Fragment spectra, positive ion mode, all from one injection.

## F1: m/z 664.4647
Tall (over 40%) at m/z 208.1339 [C12H18NO2+] 396.2867 [C21H38N3O4+] 537.3658 [C28H49N4O6+].
Medium (10 to 40%) at m/z 100.1128 [C6H14N+] 156.1026 [C8H14NO2+] 199.1449 [C10H19N2O2+] 209.1369 217.1554 [C10H21N2O3+] 269.1873 [C14H25N2O3+] 538.3694 664.4650 [C35H62N5O7+ precursor].
Short (up to 10%) at m/z 128.1075 [C7H14NO+] 224.1649 [C13H22NO2+] 241.1917 255.2082 [C14H27N2O2+] 297.1807 313.2123 [C16H29N2O4+] 397.2902 410.3012 509.3696 [C27H49N4O5+] 539.3734.
Best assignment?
Likely formula C35H61N5O7 ([M+H]+, ion C35H62N5O7+). A better scan would help confirm this. Elutes at 5.4 min.

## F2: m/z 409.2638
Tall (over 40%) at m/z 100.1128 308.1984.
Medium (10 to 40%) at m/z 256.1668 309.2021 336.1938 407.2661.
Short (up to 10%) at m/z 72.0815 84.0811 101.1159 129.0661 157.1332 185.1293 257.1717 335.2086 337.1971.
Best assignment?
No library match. No formula scored well. By mass alone: 129.0661 C5H9N2O2+, 100.1128 C6H14N+. Elutes at 4.7 min.

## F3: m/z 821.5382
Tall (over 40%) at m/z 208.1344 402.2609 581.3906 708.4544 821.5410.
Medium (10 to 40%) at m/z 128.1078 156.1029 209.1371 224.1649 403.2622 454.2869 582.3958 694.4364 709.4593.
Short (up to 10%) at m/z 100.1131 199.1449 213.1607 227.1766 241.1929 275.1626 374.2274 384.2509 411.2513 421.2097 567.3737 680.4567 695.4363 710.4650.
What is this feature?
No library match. No formula scored well. By mass alone: 156.1029 C8H14NO2+, 128.1078 C7H14NO+, 100.1131 C6H14N+. Elutes at 5.4 min.

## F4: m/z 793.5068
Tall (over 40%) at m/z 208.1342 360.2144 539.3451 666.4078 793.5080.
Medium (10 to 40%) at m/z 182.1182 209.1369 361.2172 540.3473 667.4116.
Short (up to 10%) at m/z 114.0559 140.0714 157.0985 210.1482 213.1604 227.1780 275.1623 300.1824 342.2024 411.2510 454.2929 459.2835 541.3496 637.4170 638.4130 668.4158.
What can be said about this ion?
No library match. No formula scored well. By mass alone: 140.0714 C7H10NO2+, 114.0559 C5H8NO2+. Elutes at 5.1 min.

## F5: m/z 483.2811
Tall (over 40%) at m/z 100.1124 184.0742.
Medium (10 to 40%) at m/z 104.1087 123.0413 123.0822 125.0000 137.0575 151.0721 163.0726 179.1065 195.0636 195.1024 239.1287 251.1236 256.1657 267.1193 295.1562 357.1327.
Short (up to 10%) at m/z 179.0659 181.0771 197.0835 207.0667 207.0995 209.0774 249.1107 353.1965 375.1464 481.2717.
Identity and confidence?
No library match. No formula scored well. By mass alone: 100.1124 C6H14N+. Elutes at 3.8 min.

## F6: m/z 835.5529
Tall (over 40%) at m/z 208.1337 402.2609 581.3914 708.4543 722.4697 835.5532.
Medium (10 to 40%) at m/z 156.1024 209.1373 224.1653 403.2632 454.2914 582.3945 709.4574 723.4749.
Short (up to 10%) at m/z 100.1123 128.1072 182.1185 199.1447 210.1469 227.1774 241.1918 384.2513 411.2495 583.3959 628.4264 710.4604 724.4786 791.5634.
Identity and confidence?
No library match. No formula scored well. By mass alone: 156.1024 C8H14NO2+, 100.1123 C6H14N+. Elutes at 5.5 min.

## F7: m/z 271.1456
Tall (over 40%) at m/z 214.0735 [C12H10N2O2+•].
Medium (10 to 40%) at m/z 151.0395 199.0524 215.0790 271.1451 [C16H19N2O2+ precursor].
Short (up to 10%) at m/z 83.0501 91.0545 105.0698 [C8H9+] 107.0881 111.0453 [C6H7O2+] 123.0424 123.0805 [C8H11O+] 123.1193 132.0805 [C9H10N+] 137.0600 137.0949 152.0417 153.0532 159.0662 159.1190 181.0905 185.0690 216.0854.
Which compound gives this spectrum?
Tentatively Quinolactacin A, CCC(C)C1N=C(O)c2c1n(C)c1ccccc1c2=O (C16H18N2O2, [M+H]+). A better scan would help confirm this. Elutes at 3.1 min.
Ranked candidates for C16H18N2O2 [M+H]+: Quinolactacin A, CCC(C)C1N=C(O)c2c1n(C)c1ccccc1c2=O: 0.64; other: 0.36

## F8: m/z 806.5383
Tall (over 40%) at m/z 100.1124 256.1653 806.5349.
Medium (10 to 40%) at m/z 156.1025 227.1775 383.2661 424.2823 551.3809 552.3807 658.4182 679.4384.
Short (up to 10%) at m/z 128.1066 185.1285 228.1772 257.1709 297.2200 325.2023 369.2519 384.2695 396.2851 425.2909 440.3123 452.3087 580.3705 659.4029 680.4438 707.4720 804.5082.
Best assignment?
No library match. No formula scored well. By mass alone: 156.1025 C8H14NO2+, 100.1124 C6H14N+. Elutes at 5.0 min.

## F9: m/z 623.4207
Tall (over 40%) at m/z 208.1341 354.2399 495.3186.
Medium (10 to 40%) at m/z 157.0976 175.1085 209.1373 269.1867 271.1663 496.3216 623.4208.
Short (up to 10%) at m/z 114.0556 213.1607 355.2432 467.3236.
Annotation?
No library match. No formula scored well. By mass alone: 157.0976 C7H13N2O2+, 114.0556 C5H8NO2+. Elutes at 4.9 min.

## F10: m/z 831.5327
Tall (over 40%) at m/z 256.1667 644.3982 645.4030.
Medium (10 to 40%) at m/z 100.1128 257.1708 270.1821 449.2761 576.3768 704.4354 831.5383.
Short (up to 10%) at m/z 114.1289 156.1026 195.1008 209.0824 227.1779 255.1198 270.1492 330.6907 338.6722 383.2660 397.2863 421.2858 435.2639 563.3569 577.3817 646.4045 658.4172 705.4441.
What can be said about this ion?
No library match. No formula scored well. By mass alone: 156.1026 C8H14NO2+, 114.1289 C7H16N+, 100.1128 C6H14N+. Elutes at 4.9 min.

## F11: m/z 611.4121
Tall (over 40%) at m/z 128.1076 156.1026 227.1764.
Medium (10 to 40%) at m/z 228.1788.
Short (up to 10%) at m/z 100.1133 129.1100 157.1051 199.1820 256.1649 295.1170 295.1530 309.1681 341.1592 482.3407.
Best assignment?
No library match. No formula scored well. By mass alone: 156.1026 C8H14NO2+, 128.1076 C7H14NO+. Elutes at 3.3 min.

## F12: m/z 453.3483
Tall (over 40%) at m/z 175.1239 [C11H15N2+].
Medium (10 to 40%) at m/z 97.0655 [C6H9O+] 123.0448 176.1269 209.0800 226.1455.
Short (up to 10%) at m/z 81.0692 [C6H9+] 95.0872 109.0641 121.0635 123.0826 123.1170 [C9H15+] 131.0838 135.1150 137.0588 137.1339 [C10H17+] 159.1189 165.0515 173.1321 179.1112 198.1447 205.0799 223.0958 223.1686 235.1376 267.1186 269.1017 279.2337 [C18H31O2+].
What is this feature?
Tentative composition C29H45N2O2+. Elutes at 4.7 min.

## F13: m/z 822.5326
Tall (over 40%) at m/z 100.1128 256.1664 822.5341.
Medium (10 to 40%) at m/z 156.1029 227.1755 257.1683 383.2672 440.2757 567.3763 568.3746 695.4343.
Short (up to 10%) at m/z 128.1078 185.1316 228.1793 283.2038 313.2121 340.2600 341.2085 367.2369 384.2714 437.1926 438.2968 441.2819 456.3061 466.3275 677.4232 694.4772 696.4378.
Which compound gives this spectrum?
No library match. No formula scored well. By mass alone: 156.1029 C8H14NO2+, 128.1078 C7H14NO+, 100.1128 C6H14N+. Elutes at 4.5 min.

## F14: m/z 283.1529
Tall (over 40%) at m/z 137.0601 [C8H9O2+] 153.0546 [C8H9O3+] 165.0556 [C9H9O3+] 183.0661 [C9H11O4+].
Medium (10 to 40%) at m/z 85.0299 95.0505 105.0343 [C7H5O+] 107.0494 [C7H7O+] 109.0652 [C7H9O+] 111.0449 [C6H7O2+] 121.0279 [C7H5O2+] 123.0433 123.0805 [C8H11O+] 125.0220 125.0608 [C7H9O2+] 150.0303 154.0580 167.0724 177.0898 182.0570 [C9H10O4+•].
Short (up to 10%) at m/z 79.0558 99.0449 [C5H7O2+] 132.0462 137.0946 139.0765 [C8H11O2+] 181.0494 [C9H9O4+] 184.0683 283.1525 [C15H23O5+ precursor].
What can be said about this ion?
Likely formula C15H22O5 ([M+H]+, ion C15H23O5+). Elutes at 3.7 min.

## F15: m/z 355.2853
Tall (over 40%) at m/z 81.0711 [C6H9+] 95.0861 [C7H11+] 109.1024 [C8H13+] 121.1017 [C9H13+] 147.1172 [C11H15+] 161.1338 [C12H17+] 245.2263 [C18H29+] 263.2374 [C18H31O+ (loss of C3H8O3)].
Medium (10 to 40%) at m/z 67.0557 79.0560 91.0546 [C7H7+] 93.0705 [C7H9+] 97.0652 [C6H9O+] 97.1024 [C7H13+] 105.0709 [C8H9+] 107.0855 [C8H11+] 119.0857 [C9H11+] 123.0823 123.1170 [C9H15+] 133.1022 [C10H13+] 135.1176 [C10H15+] 137.0973 [C9H13O+] 137.1313 149.1344 163.1488 [C12H19+] 175.1498 264.2418 337.2751 [C21H37O3+ (loss of H2O)].
Best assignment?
Likely formula C21H38O4 ([M+H]+, ion C21H39O4+). Elutes at 4.8 min.

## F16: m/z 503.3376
Tall (over 40%) at m/z 161.1330 [C12H17+] 343.2278 [C22H31O3+].
Medium (10 to 40%) at m/z 344.2314 485.3290 [C30H45O5+ (loss of H2O)].
Short (up to 10%) at m/z 113.0597 [C6H9O2+] 147.1150 149.1317 159.1167 [C12H15+] 162.1351 427.2872 [C27H39O4+ (loss of C3H8O2)] 428.2859 486.3291.
Annotation?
Tentative composition C30H47O6+. Elutes at 5.2 min.

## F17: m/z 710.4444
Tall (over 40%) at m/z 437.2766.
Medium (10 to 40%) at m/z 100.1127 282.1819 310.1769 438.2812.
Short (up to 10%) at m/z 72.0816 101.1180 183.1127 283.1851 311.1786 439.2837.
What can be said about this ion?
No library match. No formula scored well. By mass alone: 100.1127 C6H14N+, 72.0816 C4H10N+. Elutes at 3.8 min.

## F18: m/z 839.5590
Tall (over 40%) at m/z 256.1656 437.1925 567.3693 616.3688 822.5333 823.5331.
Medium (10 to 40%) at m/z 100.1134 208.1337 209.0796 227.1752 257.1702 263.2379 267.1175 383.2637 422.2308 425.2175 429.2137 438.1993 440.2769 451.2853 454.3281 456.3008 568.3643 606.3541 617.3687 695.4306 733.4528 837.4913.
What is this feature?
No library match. No formula scored well. Neutral losses: NH3 to 822.5333. Elutes at 4.5 min.

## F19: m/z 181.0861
Tall (over 40%) at m/z 91.0554 [C7H7+ (loss of C3H6O3)] 163.0757 [C10H11O2+ (loss of H2O)] 181.0859 [C10H13O3+ precursor].
Medium (10 to 40%) at m/z 79.0546 [C6H7+] 83.0129 [C4H3O2+ (loss of C6H10O)] 83.0500 [C5H7O+ (loss of C5H6O2)] 95.0506 95.0859 [C7H11+ (loss of C3H2O3)] 103.0539 [C8H7+ (loss of C2H6O3)] 104.0609 105.0448 105.0681 107.0491 [C7H7O+ (loss of C3H6O2)] 107.0863 [C8H11+ (loss of C2H2O3)] 115.0543 [C9H7+ (loss of CH6O3)] 123.0797.
Short (up to 10%) at m/z 72.0827 77.0378 78.0470 [C6H6+•] 80.0595 97.0288 [C5H5O2+ (loss of C5H8O)] 120.0800 124.0833 132.9591 137.0599 [C8H9O2+ (loss of C2H4O)] 138.0643 153.0940 166.0623.
What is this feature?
Tentative composition C10H13O3+. Possibly formed in the source. Elutes at 3.3 min.

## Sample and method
Species: Pyrenochaeta gentianicola
Instrument: impact HD
Study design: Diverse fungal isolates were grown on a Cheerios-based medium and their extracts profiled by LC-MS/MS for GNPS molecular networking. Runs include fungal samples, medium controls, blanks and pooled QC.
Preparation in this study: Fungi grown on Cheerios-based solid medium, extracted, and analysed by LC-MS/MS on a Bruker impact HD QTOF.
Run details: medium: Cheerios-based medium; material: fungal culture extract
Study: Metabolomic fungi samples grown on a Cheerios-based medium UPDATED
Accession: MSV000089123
